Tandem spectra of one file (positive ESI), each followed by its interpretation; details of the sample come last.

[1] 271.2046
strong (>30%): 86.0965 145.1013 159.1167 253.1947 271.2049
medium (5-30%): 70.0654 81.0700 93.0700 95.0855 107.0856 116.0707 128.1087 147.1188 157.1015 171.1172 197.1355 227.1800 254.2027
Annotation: Mass differences fit H2O to 253.1947. By mass alone: 171.1172 C13H15+, 159.1167 C12H15+, 157.1015 C12H13+, 145.1013 C11H13+, 107.0856 C8H11+, 95.0855 C7H11+, 93.0700 C7H9+, 81.0700 C6H9+, 70.0654 C4H8N+. Often a marker: 70.0654 (proline immonium); isomers are possible. Retention 2.5 min.

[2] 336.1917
strong (>30%): 86.0965 [C5H12N+] 120.0808 [C8H10N+] 177.1022 [C10H13N2O+]
medium (5-30%): 70.0654 [C4H8N+] 72.0810 [C4H10N+] 84.0809 [C5H10N+] 121.0844 124.0774 126.0220 132.1021 [C6H14NO2+] 139.1137 143.1198 166.0862 [C9H12NO2+] 171.1155 178.1055 204.1247 [C12H16N2O+•] 205.0974 [C11H13N2O2+] 223.1077 [C11H15N2O3+]
Annotation: Tentatively Gly-Leu-Phe, CC(C)CC(NC(=O)CN)C(=O)NC(Cc1ccccc1)C(=O)O or a related isomer (C17H25N3O4, [M+H]+). Confidence 0.51. Retention 2.5 min.
Possible structures for C17H25N3O4 [M+H]+ (probability): 0.29 Gly-Leu-Phe, CC(C)CC(NC(=O)CN)C(=O)NC(Cc1ccccc1)C(=O)O; 0.05 Gly-Phe-Leu, CC(C)CC(NC(=O)C(Cc1ccccc1)NC(=O)CN)C(=O)O; 0.05 Gly-Phe-Ile, CCC(C)C(NC(=O)C(Cc1ccccc1)NC(=O)CN)C(=O)O; 0.05 Gly-Ile-Phe, CCC(C)C(NC(=O)CN)C(=O)NC(Cc1ccccc1)C(=O)O; 0.56 none of these

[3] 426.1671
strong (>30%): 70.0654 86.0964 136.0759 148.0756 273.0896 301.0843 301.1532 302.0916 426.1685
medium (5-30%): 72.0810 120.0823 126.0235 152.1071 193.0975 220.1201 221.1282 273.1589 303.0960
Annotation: By mass alone: 136.0759 C8H10NO+, 86.0964 C5H12N+, 72.0810 C4H10N+, 70.0654 C4H8N+. Often a marker: 136.0759 (tyrosine immonium), 86.0964 (leucine or isoleucine immonium), 70.0654 (proline immonium); isomers are possible. Retention 2.5 min.

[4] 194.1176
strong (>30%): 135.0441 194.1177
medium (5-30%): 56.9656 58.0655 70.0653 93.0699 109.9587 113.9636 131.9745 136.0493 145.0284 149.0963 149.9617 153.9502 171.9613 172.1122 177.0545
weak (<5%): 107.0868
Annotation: C11H16NO2+; most likely C11H15NO2 as [M+H]+. No structure assigned. Retention 2.5 min.

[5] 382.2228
strong (>30%): 70.0660 72.0810 86.0964 265.1583 [C19H21O+] 283.1687 [C19H23O2+ loss of CH9NO4] 329.1798
medium (5-30%): 84.0817 110.0726 120.0823 126.0237 136.0777 197.0843 [C13H11NO+•] 209.1354 266.1618 267.1270 [C17H17NO2+•] 284.1717 311.1637 [C20H23O3+ loss of H9NO3] 347.1909
Annotation: Ion formula probably C20H32NO6+. This scan alone may not settle the call. Confidence 0.86. Retention 2.5 min.

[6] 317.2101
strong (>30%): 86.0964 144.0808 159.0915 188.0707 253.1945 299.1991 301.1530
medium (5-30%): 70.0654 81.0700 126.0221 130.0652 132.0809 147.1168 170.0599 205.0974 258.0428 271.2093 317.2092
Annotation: Mass differences fit H2O to 299.1991, CH2O2 + H2O to 253.1945. By mass alone: 147.1168 C11H15+, 86.0964 C5H12N+, 81.0700 C6H9+, 70.0654 C4H8N+. Often a marker: 86.0964 (leucine or isoleucine immonium); isomers are possible. Retention 2.5 min.

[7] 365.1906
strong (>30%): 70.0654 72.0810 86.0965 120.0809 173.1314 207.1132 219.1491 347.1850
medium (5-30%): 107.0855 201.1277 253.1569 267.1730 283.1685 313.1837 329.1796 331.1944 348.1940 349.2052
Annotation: By mass alone: 120.0809 C8H10N+, 107.0855 C8H11+, 86.0965 C5H12N+, 72.0810 C4H10N+, 70.0654 C4H8N+. Often a marker: 120.0809 (phenylalanine immonium), 86.0965 (leucine or isoleucine immonium), 70.0654 (proline immonium); isomers are possible. Retention 2.5 min.

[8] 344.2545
strong (>30%): 72.0810 [C4H10N+] 86.0965 [C5H12N+] 185.1650 [C10H21N2O+]
medium (5-30%): 87.0996 186.1686 199.1807 [C11H23N2O+] 213.1598 [C11H21N2O2+]
weak (<5%): 70.0654 [C4H8N+] 132.1020 [C6H14NO2+] 148.0038 214.1631 227.1755 [C12H23N2O2+] 231.1703 [C11H23N2O3+] 245.1857 [C12H25N2O3+ loss of C5H9NO]
Annotation: Tentatively Val-Leu-Ile, CCC(C)C(NC(=O)C(CC(C)C)NC(=O)C(N)C(C)C)C(=O)O or a related isomer (C17H33N3O4, [M+H]+). Class: Polypeptides. Confidence 0.52. Retention 2.5 min.
Possible structures for C17H33N3O4 [M+H]+ (probability): 0.06 Val-Ile-Ile, CCC(C)C(NC(=O)C(NC(=O)C(N)C(C)C)C(C)CC)C(=O)O; 0.04 Val-Ile-Leu, CCC(C)C(NC(=O)C(N)C(C)C)C(=O)NC(CC(C)C)C(=O)O; 0.03 Val-Leu-Ile, CCC(C)C(NC(=O)C(CC(C)C)NC(=O)C(N)C(C)C)C(=O)O; 0.87 none of these

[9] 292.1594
strong (>30%): 86.0964 [C5H12N+] 126.0220 [C2H8NO3S+] 292.1570 [C13H26NO4S+ precursor]
medium (5-30%): 69.0707 [C5H9+] 70.0654 [C4H8N+] 72.0810 [C4H10N+] 81.0709 [C6H9+] 83.0858 [C6H11+] 93.0707 [C7H9+] 95.0865 [C7H11+] 107.0502 107.0867 120.0821 121.1028 149.1344 229.1613 251.9766 252.9728
Annotation: Tentatively the lipid FA 11:1 amide of taurine (C13H25NO4S, [M+H]+). Confidence 0.74. Retention 2.5 min.

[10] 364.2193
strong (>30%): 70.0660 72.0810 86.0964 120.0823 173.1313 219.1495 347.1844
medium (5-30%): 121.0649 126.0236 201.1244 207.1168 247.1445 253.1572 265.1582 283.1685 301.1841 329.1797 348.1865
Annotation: By mass alone: 86.0964 C5H12N+, 72.0810 C4H10N+, 70.0660 C4H8N+. Often a marker: 86.0964 (leucine or isoleucine immonium), 70.0660 (proline immonium); isomers are possible. Retention 2.5 min.

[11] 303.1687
strong (>30%): 180.1020 [C10H14NO2+]
medium (5-30%): 86.0965 [C5H12N+] 124.0758 [C7H10NO+] 164.0704 [C9H10NO2+] 179.1072 [C11H15O2+] 181.1054
weak (<5%): 70.0655 [C4H8N+] 72.0811 120.0811 126.0236 136.0761 138.0915 143.1181 146.0275 151.1118 180.0800 269.1888 287.2000
Annotation: Ion formula probably C17H23N2O3+. Confidence 0.53. Retention 2.5 min.

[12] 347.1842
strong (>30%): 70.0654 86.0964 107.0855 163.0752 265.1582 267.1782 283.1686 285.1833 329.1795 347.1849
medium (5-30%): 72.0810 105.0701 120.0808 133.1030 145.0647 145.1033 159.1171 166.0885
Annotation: Mass differences fit CH2O2 + H2O to 283.1686. By mass alone: 159.1171 C12H15+, 120.0808 C8H10N+, 107.0855 C8H11+, 105.0701 C8H9+, 86.0964 C5H12N+, 72.0810 C4H10N+, 70.0654 C4H8N+. Often a marker: 120.0808 (phenylalanine immonium), 86.0964 (leucine or isoleucine immonium), 70.0654 (proline immonium); isomers are possible. Retention 2.6 min.

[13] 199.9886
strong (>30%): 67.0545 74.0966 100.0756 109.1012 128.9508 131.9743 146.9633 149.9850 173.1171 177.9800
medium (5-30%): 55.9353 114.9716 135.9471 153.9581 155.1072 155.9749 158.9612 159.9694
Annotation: Reads as inorganic or metal-containing ion. Confidence 0.80. Retention 2.6 min.

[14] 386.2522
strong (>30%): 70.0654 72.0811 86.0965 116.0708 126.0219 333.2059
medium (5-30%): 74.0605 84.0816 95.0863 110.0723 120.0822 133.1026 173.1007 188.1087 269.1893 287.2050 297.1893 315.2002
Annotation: By mass alone: 116.0708 C5H10NO2+, 95.0863 C7H11+, 86.0965 C5H12N+, 84.0816 C5H10N+, 74.0605 C3H8NO+, 72.0811 C4H10N+, 70.0654 C4H8N+. Often a marker: 86.0965 (leucine or isoleucine immonium), 84.0816 (lysine or pipecolate immonium), 70.0654 (proline immonium); isomers are possible. Retention 2.6 min.

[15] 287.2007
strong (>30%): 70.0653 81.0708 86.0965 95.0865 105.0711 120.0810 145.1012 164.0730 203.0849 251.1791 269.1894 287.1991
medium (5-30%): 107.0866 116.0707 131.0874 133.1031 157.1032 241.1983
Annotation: Mass differences fit H2O to 269.1894, 2 H2O to 251.1791. By mass alone: 145.1012 C11H13+, 86.0965 C5H12N+, 81.0708 C6H9+, 70.0653 C4H8N+. Often a marker: 86.0965 (leucine or isoleucine immonium), 70.0653 (proline immonium); isomers are possible. Retention 2.6 min.

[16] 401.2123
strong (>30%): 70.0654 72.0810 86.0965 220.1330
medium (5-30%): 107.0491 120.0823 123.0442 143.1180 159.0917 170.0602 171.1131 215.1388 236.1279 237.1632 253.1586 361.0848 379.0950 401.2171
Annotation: By mass alone: 159.0917 C10H11N2+, 86.0965 C5H12N+, 72.0810 C4H10N+, 70.0654 C4H8N+. Often a marker: 86.0965 (leucine or isoleucine immonium), 70.0654 (proline immonium); isomers are possible. Retention 2.6 min.

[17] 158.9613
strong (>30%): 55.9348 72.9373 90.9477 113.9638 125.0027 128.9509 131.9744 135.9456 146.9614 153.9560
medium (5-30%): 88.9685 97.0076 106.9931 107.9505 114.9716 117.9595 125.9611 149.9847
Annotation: Reads as inorganic or metal-containing ion. Confidence 0.80. Retention 2.6 min.

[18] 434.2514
strong (>30%): 72.0810 [C4H10N+] 84.0444 [C4H6NO+] 86.0964 [C5H12N+] 126.0551 [C6H8NO2+] 231.1701 [C11H23N2O3+]
medium (5-30%): 70.0654 [C4H8N+] 110.0714 [C5H8N3+] 127.0586 132.1021 [C6H14NO2+] 204.0866 [C8H14NO5+] 232.1733
weak (<5%): 116.0721 120.0824 126.0237 137.0616 138.0566 157.0997 185.1679
Annotation: C19H36N3O8+; most likely C19H35N3O8 as [M+H]+. No structure assigned. Confidence 0.88. Retention 2.6 min.

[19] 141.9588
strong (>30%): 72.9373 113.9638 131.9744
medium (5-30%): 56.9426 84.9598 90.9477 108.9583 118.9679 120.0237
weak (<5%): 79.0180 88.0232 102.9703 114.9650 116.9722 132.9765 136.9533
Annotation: Reads as inorganic or metal-containing ion. Confidence 0.80. Retention 2.6 min.

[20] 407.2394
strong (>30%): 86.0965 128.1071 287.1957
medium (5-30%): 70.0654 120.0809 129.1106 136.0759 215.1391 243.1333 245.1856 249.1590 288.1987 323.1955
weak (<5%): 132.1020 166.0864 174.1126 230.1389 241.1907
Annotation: By mass alone: 136.0759 C8H10NO+, 120.0809 C8H10N+, 86.0965 C5H12N+, 70.0654 C4H8N+. Often a marker: 136.0759 (tyrosine immonium), 120.0809 (phenylalanine immonium), 86.0965 (leucine or isoleucine immonium); isomers are possible. Tentative formulas, best first: C18H35N2O8+ 0.14. Retention 2.6 min.

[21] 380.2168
strong (>30%): 86.0965 [C5H12N+] 120.0809 [C8H10N+] 187.1443 [C9H19N2O2+]
medium (5-30%): 70.0653 [C4H8N+] 72.0817 [C4H10N+] 74.0610 [C3H8NO+] 84.0444 [C4H6NO+] 101.0710 [C4H9N2O+] 126.0222 159.0919 [C10H11N2+] 166.0888 176.1070 [C11H14NO+] 188.1479 215.1391 [C10H19N2O3+] 221.1286 [C12H17N2O2+] 249.1235 [C13H17N2O3+] 281.1579 301.1590
Annotation: Tentatively Thr-Ile-Phe, CCC(C)C(NC(=O)C(N)C(C)O)C(=O)NC(Cc1ccccc1)C(=O)O or a related isomer (C19H29N3O5, [M+H]+). Class: Polypeptides. Confidence 0.52. Retention 2.6 min.
Possible structures for C19H29N3O5 [M+H]+ (probability): 0.44 Thr-Ile-Phe, CCC(C)C(NC(=O)C(N)C(C)O)C(=O)NC(Cc1ccccc1)C(=O)O; 0.07 Thr-Leu-Phe, CC(C)CC(NC(=O)C(N)C(C)O)C(=O)NC(Cc1ccccc1)C(=O)O; 0.49 none of these

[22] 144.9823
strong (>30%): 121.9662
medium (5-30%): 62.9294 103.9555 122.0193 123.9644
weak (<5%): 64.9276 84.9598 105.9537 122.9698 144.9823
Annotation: Reads as inorganic or metal-containing ion. Confidence 0.80. Retention 2.6 min.

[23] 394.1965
strong (>30%): 86.0965 [C5H12N+] 120.0809 [C8H10N+]
medium (5-30%): 70.0654 [C4H8N+] 72.0810 [C4H10N+] 121.0842 126.0235 132.1020 [C6H14NO2+] 166.0883 191.1185 [C11H15N2O+] 201.1239 [C9H17N2O3+] 217.0973 [C12H13N2O2+] 235.1079 [C12H15N2O3+] 247.1281 [C10H19N2O5+] 263.1021 [C13H15N2O4+]
weak (<5%): 88.0402 136.0776 183.1167 [C14H15+] 200.1422 [C14H18N+]
Annotation: C19H28N3O6+; most likely C19H27N3O6 as [M+H]+. No structure assigned. Class: Polypeptides. Confidence 0.97. Retention 2.7 min.
Possible structures for C19H27N3O6 [M+H]+ (probability): 0.19 Phe-Asp-Ile, CCC(C)C(NC(=O)C(CC(=O)O)NC(=O)C(N)Cc1ccccc1)C(=O)O; 0.13 Phe-Asp-Leu, CC(C)CC(NC(=O)C(CC(=O)O)NC(=O)C(N)Cc1ccccc1)C(=O)O; 0.68 none of these

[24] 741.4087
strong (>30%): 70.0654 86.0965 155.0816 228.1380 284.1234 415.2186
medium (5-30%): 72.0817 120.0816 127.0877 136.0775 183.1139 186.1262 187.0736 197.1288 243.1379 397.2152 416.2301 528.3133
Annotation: By mass alone: 120.0816 C8H10N+, 86.0965 C5H12N+, 72.0817 C4H10N+, 70.0654 C4H8N+. Often a marker: 86.0965 (leucine or isoleucine immonium), 70.0654 (proline immonium); isomers are possible. Retention 2.7 min.

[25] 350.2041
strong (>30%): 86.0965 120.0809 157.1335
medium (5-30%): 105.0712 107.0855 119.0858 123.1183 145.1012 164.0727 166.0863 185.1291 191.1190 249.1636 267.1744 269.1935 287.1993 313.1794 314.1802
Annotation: By mass alone: 145.1012 C11H13+, 120.0809 C8H10N+, 119.0858 C9H11+, 107.0855 C8H11+, 86.0965 C5H12N+. Often a marker: 120.0809 (phenylalanine immonium), 86.0965 (leucine or isoleucine immonium); isomers are possible. Retention 2.7 min.

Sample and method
Source: Mus musculus
Instrument: Q-Exactive
Study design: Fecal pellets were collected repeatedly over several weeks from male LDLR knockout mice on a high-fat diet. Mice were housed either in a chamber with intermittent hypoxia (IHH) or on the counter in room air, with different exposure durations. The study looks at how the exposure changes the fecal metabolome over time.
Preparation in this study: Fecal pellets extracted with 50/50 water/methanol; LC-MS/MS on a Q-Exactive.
This injection: cage: 4; dose: 8 weeks; setting: On counter; latitude and longitude as deposited: 32.84 N, 117.26 W; extract: 50/50 water/methanol; time: collection 8; treatment: room air control; genotype: LDLR knockout; medium: high-fat diet; material: feces
Data set: Mouse Fecal Metabolites
Tags: Mouse, Fecal, Feces
Accession: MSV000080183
